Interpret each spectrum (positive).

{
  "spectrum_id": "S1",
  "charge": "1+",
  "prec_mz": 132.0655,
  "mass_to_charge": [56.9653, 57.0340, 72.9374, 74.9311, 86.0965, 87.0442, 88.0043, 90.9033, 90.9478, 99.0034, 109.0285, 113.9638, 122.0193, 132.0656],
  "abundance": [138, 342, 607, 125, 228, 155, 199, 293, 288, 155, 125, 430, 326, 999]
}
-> Tentative composition C5H10NO3+. Some main peaks are unassigned, so the spectrum may be mixed. Retention 0.5 min.

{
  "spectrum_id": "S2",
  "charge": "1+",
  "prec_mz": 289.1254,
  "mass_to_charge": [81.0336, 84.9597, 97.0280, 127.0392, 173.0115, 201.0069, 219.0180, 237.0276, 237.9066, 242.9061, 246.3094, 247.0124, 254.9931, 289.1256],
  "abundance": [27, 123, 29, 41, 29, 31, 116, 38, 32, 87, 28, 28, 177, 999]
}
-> Tentative composition C11H22NaO7+. This ion alone may not settle the call. Retention 0.6 min.

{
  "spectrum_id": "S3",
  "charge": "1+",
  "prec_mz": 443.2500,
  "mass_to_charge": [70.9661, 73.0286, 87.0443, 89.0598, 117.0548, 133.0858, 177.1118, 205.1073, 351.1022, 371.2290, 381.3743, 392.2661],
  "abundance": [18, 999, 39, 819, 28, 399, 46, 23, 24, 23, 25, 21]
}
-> C19H39O11+; most likely C19H38O11 as [M+H]+. No structure assigned. Estimated probability 0.76. Retention 0.5 min.
Peak formulas, by exact mass: 177.1118 C8H17O4+; 89.0598 C4H9O2+; 73.0286 C3H5O2+
Chance of each structure for C19H38O11 [M+H]+: O=COCCOCCOCCOCCOCCOCCOCCOCCOCCO (in silico) 0.17; O=C(O)CCOCCOCCOCCOCCOCCOCCOCCOCCO 0.05; something else 0.78

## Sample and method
Acquired on: Q Exactive
Run type: blank
Method: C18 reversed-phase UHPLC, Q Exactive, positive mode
Data set: EMP 500 Metabolomics
Repository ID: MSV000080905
